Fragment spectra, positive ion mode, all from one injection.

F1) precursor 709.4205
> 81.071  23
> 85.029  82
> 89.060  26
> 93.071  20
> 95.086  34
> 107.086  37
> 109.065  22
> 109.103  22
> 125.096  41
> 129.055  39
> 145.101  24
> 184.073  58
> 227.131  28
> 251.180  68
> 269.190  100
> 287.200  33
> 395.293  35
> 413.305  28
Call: Small ions: 145.101 C11H13+, 129.055 C6H9O3+, 125.096 C8H13O+, 109.065 C7H9O+, 107.086 C8H11+, 95.086 C7H11+, 89.060 C4H9O2+, 85.029 C4H5O2+. No formula scored well. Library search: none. Observed at 289 s.

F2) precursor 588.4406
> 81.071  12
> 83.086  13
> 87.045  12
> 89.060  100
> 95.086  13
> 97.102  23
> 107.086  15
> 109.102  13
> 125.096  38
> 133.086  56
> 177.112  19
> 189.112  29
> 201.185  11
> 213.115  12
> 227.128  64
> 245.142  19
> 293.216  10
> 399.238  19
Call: Small ions: 133.086 C6H13O3+, 125.096 C8H13O+, 109.102 C8H13+, 107.086 C8H11+, 97.102 C7H13+, 95.086 C7H11+, 89.060 C4H9O2+, 83.086 C6H11+. No formula scored well. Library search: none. Observed at 291 s.

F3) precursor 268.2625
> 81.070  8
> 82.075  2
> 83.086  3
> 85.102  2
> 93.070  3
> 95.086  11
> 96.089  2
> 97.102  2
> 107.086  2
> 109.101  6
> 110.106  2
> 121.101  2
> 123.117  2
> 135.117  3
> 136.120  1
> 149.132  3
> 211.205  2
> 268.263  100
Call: Main product ions: 109.101 C8H13+, 95.086 C7H11+, 81.070 C6H9+. Tentative composition C17H34NO+. Estimated probability 0.82. Observed at 292 s.

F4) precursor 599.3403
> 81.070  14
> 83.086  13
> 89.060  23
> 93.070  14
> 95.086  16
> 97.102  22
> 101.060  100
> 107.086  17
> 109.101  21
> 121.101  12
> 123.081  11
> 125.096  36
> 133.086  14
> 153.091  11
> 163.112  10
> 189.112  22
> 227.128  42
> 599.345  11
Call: Small ions: 125.096 C8H13O+, 109.101 C8H13+, 107.086 C8H11+, 101.060 C5H9O2+, 97.102 C7H13+, 95.086 C7H11+, 93.070 C7H9+, 89.060 C4H9O2+. Tentative formulas, best first: C31H51O11+ (100% of fragment height); C29H52NaO11+ (100% of fragment height). If right, neutral C31H50O11, [M+H]+. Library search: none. Observed at 298 s.

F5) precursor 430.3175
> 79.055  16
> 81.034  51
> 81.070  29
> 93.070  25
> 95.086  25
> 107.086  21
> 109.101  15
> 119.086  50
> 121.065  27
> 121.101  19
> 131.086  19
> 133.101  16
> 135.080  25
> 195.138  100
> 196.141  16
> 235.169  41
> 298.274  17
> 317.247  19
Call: Assigned ions: 235.169 C15H23O2+, 195.138 C12H19O2+, 121.065 C8H9O+, 119.086 C9H11+, 81.070 C6H9+, 81.034 C5H5O+. Tentative composition C23H44NO6+. Estimated probability 0.63. Observed at 300 s.

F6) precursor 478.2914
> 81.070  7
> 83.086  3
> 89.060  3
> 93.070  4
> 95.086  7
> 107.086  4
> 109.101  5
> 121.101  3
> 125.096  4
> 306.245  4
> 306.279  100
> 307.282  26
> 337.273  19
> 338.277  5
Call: Neutral losses: C2H8NO4P to 337.273. [M+H]+ of C23H44NO7P; a weak lead is GP-NAE 18:2, CCCCCC=CCC=CCCCCCCCC(=O)NCCOP(=O)(O)OCC(O)CO or something close to it. Class: Glycerophospholipids. Estimated probability 0.54. Observed at 301 s.
Possible structures for C23H44NO7P [M+H]+ (probability): GP-NAE 18:2, CCCCCC=CCC=CCCCCCCCC(=O)NCCOP(=O)(O)OCC(O)CO 0.54; not listed 0.46

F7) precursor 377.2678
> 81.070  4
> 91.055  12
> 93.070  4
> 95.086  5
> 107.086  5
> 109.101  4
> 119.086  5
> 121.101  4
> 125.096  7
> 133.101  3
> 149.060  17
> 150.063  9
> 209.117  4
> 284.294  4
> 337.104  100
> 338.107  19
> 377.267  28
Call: Tentative composition C21H38NaO4+. This ion alone may not settle the call. Much of the strong signal is not assigned to this ion. Observed at 301 s.

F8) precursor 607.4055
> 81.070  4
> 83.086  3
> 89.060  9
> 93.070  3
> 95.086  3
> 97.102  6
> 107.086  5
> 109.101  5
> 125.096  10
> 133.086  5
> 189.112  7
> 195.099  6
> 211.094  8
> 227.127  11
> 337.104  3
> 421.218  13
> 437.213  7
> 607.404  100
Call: Tentative composition C29H60NaO11+. This ion alone may not settle the call. Estimated probability 0.69. Observed at 304 s.

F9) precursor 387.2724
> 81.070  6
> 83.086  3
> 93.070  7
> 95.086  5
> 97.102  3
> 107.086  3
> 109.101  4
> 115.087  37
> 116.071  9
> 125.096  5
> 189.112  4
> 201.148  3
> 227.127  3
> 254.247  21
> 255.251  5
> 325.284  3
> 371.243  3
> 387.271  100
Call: Tentative composition C19H40NaO6+. This ion alone may not settle the call. Observed at 305 s.

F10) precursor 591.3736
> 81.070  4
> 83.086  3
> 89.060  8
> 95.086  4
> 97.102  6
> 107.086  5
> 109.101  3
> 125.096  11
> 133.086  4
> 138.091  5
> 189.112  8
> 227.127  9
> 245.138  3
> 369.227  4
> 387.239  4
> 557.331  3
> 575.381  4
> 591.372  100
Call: Tentatively CCCCCCCCCC(=O)OCCOCCOCCOCCOCCOCCOCCOCCOCCO (C28H56O11, [M+Na]+). This ion alone may not settle the call. Estimated probability 0.55. Observed at 306 s.

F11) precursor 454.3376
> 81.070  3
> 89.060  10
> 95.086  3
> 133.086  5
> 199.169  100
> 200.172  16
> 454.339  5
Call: Tentatively CCCCCCCCCC(=O)OCCOCCOCCOCCOCCOCCO (C22H44O8, [M+NH4]+). Estimated probability 0.53. Observed at 307 s.
Possible structures for C22H44O8 [M+NH4]+ (probability): CCCCCCCCCC(=O)OCCOCCOCCOCCOCCOCCO 0.53; not listed 0.47

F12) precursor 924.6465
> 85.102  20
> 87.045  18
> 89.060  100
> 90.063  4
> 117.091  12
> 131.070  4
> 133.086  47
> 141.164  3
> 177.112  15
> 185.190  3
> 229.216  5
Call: [M+NH4]+ of C44H90O18; a weak lead is CCCCCCCCCCOCCOCCOCCOCCOCCOCCOCCOCCOCCOCCOCCOCCOCCOCCOCCOCCOCCO or something close to it. Estimated probability 0.52. Observed at 310 s.
Possible structures for C44H90O18 [M+NH4]+ (probability): CCCCCCCCCCOCCOCCOCCOCCOCCOCCOCCOCCOCCOCCOCCOCCOCCOCCOCCOCCOCCO 0.41; not listed 0.59

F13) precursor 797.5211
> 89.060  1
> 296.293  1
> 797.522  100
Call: Ion formula C38H78NaO15+; adduct and structure open. This ion alone may not settle the call. Observed at 311 s.

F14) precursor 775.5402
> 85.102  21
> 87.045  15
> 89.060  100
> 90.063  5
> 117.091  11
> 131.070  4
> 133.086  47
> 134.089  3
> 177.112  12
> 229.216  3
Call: Fragment formulas: 133.086 C6H13O3+, 89.060 C4H9O2+, 87.045 C4H7O2+, 85.102 C6H13+. Tentative composition C38H79O15+. Class: Organooxygen compounds. Estimated probability 0.82. Observed at 311 s.

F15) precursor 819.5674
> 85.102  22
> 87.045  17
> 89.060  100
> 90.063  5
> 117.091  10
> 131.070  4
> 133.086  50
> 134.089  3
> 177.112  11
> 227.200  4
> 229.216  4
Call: Fragments: 133.086 C6H13O3+, 89.060 C4H9O2+. Tentative composition C40H83O16+. Class: Organooxygen compounds. Estimated probability 0.84. Observed at 313 s.

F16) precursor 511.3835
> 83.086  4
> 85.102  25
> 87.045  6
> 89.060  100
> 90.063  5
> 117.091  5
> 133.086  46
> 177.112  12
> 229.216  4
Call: Peaks explained: 177.112 C8H17O4+, 133.086 C6H13O3+, 117.091 C6H13O2+, 89.060 C4H9O2+, 87.045 C4H7O2+, 85.102 C6H13+. Tentative composition C26H55O9+. Estimated probability 0.64. Observed at 319 s.
Possible structures for C26H54O9 [M+H]+ (probability): CCCCCCCCCCOCCOCCOCCOCCOCCOCCOCCOCCO 0.32; CC(C)CCCCCCCOCCOCCOCCOCCOCCOCCOCCOCCO 0.03; not listed 0.65

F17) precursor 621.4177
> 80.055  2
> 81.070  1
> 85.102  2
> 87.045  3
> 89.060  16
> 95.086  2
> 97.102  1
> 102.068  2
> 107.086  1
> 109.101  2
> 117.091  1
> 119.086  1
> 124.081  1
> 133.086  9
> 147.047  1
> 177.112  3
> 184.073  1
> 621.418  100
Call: Small ions: 109.101 C8H13+, 107.086 C8H11+, 97.102 C7H13+, 95.086 C7H11+, 89.060 C4H9O2+, 87.045 C4H7O2+, 85.102 C6H13+, 81.070 C6H9+. Tentative formulas, best first: C30H62NaO11+ (88% of fragment height); C32H61O11+ (88% of fragment height). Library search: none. Observed at 321 s.

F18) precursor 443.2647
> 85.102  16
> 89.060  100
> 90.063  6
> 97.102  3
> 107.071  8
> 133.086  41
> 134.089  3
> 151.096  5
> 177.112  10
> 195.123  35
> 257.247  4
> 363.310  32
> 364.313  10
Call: Neutral losses: SO3 to 363.310. Likely CCCCCCCCCCCCOCCOCCOCCOCCOS(=O)(=O)O or a close isomer (C20H42O8S, [M+H]+). Estimated probability 0.73. Observed at 324 s.
Possible structures for C20H42O8S [M+H]+ (probability): CCCCCCCCCCCCOCCOCCOCCOCCOS(=O)(=O)O 0.73; not listed 0.27

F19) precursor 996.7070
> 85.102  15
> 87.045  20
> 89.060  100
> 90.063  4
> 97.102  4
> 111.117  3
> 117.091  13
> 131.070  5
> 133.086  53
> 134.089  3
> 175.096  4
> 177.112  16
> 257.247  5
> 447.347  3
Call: Assigned ions: 133.086 C6H13O3+, 89.060 C4H9O2+, 87.045 C4H7O2+. Likely formula C48H98O19 ([M+NH4]+, ion C48H102NO19+). Estimated probability 0.80. Observed at 325 s.
Possible structures for C48H98O19 [M+NH4]+ (probability): CCCCCCCCCCCCOCCOCCOCCOCCOCCOCCOCCOCCOCCOCCOCCOCCOCCOCCOCCOCCOCCOCCO 0.30; not listed 0.70

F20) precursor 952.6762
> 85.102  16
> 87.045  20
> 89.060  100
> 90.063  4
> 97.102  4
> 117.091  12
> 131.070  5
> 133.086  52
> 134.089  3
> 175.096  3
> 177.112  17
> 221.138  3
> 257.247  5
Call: [M+NH4]+ of C46H94O18; a weak lead is CCCCCCCCCCCCOCCOCCOCCOCCOCCOCCOCCOCCOCCOCCOCCOCCOCCOCCOCCOCCOCCO or something close to it. Estimated probability 0.56. Observed at 325 s.
Possible structures for C46H94O18 [M+NH4]+ (probability): CCCCCCCCCCCCOCCOCCOCCOCCOCCOCCOCCOCCOCCOCCOCCOCCOCCOCCOCCOCCOCCO 0.56; not listed 0.44

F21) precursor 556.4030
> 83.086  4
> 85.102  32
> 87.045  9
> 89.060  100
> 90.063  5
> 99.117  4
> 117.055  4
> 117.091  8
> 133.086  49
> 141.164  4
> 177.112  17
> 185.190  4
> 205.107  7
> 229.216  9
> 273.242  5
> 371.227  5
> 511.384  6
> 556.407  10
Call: Small ions: 117.091 C6H13O2+, 89.060 C4H9O2+, 87.045 C4H7O2+, 85.102 C6H13+. No formula scored well. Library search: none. Observed at 326 s.

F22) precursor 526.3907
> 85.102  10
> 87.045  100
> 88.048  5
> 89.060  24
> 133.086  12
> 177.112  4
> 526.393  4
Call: Small ions: 89.060 C4H9O2+, 87.045 C4H7O2+, 85.102 C6H13+. No formula scored well. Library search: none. Observed at 329 s.

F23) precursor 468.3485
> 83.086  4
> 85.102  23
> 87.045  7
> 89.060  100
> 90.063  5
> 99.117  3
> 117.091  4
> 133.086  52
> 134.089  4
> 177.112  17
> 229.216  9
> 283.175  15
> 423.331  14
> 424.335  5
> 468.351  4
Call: Small ions: 133.086 C6H13O3+, 89.060 C4H9O2+, 87.045 C4H7O2+, 85.102 C6H13+. No formula scored well. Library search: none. Observed at 329 s.

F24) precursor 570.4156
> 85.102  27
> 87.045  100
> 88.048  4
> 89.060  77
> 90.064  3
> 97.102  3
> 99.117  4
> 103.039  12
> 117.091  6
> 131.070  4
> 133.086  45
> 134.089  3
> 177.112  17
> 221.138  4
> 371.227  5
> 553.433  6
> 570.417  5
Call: Small ions: 133.086 C6H13O3+, 117.091 C6H13O2+, 103.039 C4H7O3+, 89.060 C4H9O2+, 87.045 C4H7O2+, 85.102 C6H13+. No formula scored well. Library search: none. Observed at 329 s.

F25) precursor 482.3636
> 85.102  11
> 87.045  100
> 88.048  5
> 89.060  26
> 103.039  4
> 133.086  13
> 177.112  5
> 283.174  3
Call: Small ions: 89.060 C4H9O2+, 87.045 C4H7O2+, 85.102 C6H13+. No formula scored well. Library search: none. Observed at 330 s.

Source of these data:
Source given for the study: environmental samples
Mass spectrometer: Q-Exactive
Preparation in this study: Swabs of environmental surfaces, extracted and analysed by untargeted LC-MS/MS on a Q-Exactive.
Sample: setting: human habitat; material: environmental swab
Project: MS Human Habitat Group 2
